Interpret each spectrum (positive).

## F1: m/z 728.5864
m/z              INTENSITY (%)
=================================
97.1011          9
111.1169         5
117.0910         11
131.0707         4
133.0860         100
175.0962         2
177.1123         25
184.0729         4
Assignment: Tentatively CCCCCCCCCCCCCCCCCCOCCOCCOCCOCCOCCOCCOCCOCCOCCOCCO or a related isomer (C38H78O11, [M+NH4]+). Class: Organooxygen compounds. Elutes at 32.0 min.
Annotated peaks: 97.1011 C7H13+; 111.1169 C8H15+; 117.0910 C6H13O2+
Ranked candidates for C38H78O11 [M+NH4]+: 63% CCCCCCCCCCCCCCCCCCOCCOCCOCCOCCOCCOCCOCCOCCOCCOCCO; 37% other

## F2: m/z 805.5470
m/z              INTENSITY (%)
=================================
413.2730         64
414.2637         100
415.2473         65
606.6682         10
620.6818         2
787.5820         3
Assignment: Tentatively the lipid PE 40:8 (C45H74NO8P, [M+NH4]+). Elutes at 32.6 min.

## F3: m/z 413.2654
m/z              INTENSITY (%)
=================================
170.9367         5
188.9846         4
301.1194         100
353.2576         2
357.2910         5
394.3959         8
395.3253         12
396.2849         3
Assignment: Best ion formula, uncertain: C24H38NaO4+. This scan alone may not settle the call. Some main peaks are unassigned, so the spectrum may be mixed. Elutes at 32.9 min.

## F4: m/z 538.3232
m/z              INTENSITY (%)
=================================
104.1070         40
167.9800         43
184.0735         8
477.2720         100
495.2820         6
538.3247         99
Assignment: Small ions: 104.1070 C5H14NO+. Possible markers: 104.1070 (choline). Ranked ion formulas (unconfirmed): C29H45N3NaO5+, score 0.11. Elutes at 32.9 min.

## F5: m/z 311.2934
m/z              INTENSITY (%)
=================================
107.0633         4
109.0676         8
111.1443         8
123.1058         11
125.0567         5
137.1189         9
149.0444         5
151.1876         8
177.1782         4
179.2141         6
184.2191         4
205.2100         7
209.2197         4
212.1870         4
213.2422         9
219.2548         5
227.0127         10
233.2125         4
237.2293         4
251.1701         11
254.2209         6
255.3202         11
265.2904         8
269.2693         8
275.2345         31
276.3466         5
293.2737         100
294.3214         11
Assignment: Best ion formula, uncertain: C20H39O2+. Some main peaks are unassigned, so the spectrum may be mixed. Elutes at 33.5 min.

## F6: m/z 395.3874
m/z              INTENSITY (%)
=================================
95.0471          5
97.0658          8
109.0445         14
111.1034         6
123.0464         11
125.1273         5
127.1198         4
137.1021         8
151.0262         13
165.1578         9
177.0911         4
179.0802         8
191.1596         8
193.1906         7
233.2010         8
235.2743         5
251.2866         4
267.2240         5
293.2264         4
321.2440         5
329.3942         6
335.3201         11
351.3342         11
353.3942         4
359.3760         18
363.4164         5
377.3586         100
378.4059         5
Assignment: Ion formula C26H51O2+; adduct and structure open. This scan alone may not settle the call. Some main peaks are unassigned, so the spectrum may be mixed. Elutes at 33.7 min.

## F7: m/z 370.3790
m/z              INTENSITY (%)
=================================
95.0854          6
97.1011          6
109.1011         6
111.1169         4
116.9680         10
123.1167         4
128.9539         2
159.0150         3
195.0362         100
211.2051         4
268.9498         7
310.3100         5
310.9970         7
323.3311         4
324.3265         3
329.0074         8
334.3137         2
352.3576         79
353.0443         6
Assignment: Small ions: 109.1011 C8H13+, 97.1011 C7H13+, 95.0854 C7H11+. Elutes at 35.0 min.

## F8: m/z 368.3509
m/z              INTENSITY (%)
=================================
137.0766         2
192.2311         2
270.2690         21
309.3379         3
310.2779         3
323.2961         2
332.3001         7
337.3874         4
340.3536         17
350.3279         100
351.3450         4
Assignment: Best ion formula, uncertain: C23H46NO2+. Some main peaks are unassigned, so the spectrum may be mixed. Elutes at 35.5 min.

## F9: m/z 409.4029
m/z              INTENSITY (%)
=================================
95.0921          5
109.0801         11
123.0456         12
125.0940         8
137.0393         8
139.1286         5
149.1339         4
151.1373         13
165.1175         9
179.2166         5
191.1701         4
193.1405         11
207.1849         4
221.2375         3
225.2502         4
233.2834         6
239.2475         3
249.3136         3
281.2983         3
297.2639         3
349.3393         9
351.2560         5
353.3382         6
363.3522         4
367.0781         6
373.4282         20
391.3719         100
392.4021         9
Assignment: Ion formula C27H53O2+; adduct and structure open. This scan alone may not settle the call. Some main peaks are unassigned, so the spectrum may be mixed. Elutes at 35.9 min.

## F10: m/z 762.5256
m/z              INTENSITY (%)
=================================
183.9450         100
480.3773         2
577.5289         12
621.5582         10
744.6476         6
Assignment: Best ion formula, uncertain: C40H77NO10P+. Some main peaks are unassigned, so the spectrum may be mixed. Elutes at 36.4 min.

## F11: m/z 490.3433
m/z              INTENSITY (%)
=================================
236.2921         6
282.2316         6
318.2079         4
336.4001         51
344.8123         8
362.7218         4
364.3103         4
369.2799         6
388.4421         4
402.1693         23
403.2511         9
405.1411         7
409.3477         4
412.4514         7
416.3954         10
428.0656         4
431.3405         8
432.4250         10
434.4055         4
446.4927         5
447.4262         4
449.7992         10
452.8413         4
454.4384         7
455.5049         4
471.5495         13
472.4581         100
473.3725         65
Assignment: Best ion formula, uncertain: C29H49NO3P+. Another ion of the same compound would help confirm this. Some main peaks are unassigned, so the spectrum may be mixed. Elutes at 36.7 min.

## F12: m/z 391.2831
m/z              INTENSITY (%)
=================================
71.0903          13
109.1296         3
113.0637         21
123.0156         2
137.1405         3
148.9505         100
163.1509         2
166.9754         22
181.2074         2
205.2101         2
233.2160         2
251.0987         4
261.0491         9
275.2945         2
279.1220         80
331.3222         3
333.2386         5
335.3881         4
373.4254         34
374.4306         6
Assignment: Best ion formula, uncertain: C24H39O4+. Some main peaks are unassigned, so the spectrum may be mixed. Elutes at 36.9 min.

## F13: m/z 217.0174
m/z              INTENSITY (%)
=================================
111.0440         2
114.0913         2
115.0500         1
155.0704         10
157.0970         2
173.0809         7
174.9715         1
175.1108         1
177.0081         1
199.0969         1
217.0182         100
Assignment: Small ions: 111.0440 C6H7O2+. Elutes at 37.0 min.

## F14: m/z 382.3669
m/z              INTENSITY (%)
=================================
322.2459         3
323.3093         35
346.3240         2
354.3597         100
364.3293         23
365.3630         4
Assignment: Ion formula C24H48NO2+; adduct and structure open. This scan alone may not settle the call. Some main peaks are unassigned, so the spectrum may be mixed. Elutes at 37.1 min.

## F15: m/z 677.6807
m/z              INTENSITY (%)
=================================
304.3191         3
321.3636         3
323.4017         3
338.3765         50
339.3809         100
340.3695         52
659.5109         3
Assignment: Best ion formula, uncertain: C44H87N2O2+. What was isolated is the M+2 isotope of that ion. Elutes at 37.3 min.

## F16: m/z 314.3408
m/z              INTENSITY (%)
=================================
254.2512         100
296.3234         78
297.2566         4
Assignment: Best ion formula, uncertain: C20H44NO+. Some main peaks are unassigned, so the spectrum may be mixed. Elutes at 37.3 min.

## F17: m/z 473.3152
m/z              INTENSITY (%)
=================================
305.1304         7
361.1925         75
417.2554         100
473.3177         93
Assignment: Likely formula C29H45O3P ([M+H]+, ion C29H46O3P+). Class: Benzene and substituted derivatives. Elutes at 37.8 min.
Annotated peaks: 305.1304 C17H22O3P+; 361.1925 C21H30O3P+; 417.2554 C25H38O3P+ (loss of C4H8); 473.3177 C29H46O3P+ precursor
Ranked candidates for C29H45O3P [M+H]+: 30% CC(C)(C)c1ccc(OP(C)(=O)Oc2ccc(C(C)(C)C)cc2C(C)(C)C)c(C(C)(C)C)c1; 11% bis(2,4-ditert-butylphenyl) methyl phosphite, COP(Oc1ccc(C(C)(C)C)cc1C(C)(C)C)Oc1ccc(C(C)(C)C)cc1C(C)(C)C; 4% Cc1cc(C(C)(C)C)c(OP(O)Oc2ccc(C(C)(C)C)cc2C(C)(C)C)c(C(C)(C)C)c1; 3% Cc1cc(C(C)(C)C)cc(C(C)(C)C)c1OP(O)Oc1ccc(C(C)(C)C)cc1C(C)(C)C; 52% other

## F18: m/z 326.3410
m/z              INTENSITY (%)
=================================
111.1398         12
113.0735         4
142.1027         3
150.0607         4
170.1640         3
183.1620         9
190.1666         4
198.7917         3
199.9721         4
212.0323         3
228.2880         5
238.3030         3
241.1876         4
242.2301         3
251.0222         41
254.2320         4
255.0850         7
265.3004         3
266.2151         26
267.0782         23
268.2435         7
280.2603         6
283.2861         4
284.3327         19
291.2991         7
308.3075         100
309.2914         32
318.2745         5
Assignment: Best ion formula, uncertain: C21H44NO+. Some main peaks are unassigned, so the spectrum may be mixed. Elutes at 38.3 min.

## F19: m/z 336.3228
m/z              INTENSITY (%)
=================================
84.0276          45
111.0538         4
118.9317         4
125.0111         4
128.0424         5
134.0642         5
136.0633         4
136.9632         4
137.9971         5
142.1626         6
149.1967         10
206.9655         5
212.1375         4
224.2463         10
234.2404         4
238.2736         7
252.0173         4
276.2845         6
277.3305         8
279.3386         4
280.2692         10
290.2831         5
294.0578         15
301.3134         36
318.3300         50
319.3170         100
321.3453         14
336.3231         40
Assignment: Best ion formula, uncertain: C20H43NNaO+. Another ion of the same compound would help confirm this. Some main peaks are unassigned, so the spectrum may be mixed. Elutes at 38.3 min.

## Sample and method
Organism: Homo sapiens
MS platform: LTQ Orbitrap Velos
Material: Calu-3 2B4 cells
Treatment: MERS-CoV delta16 mutant infection
Method: lipidomics, positive mode
Time: 0 hours
Data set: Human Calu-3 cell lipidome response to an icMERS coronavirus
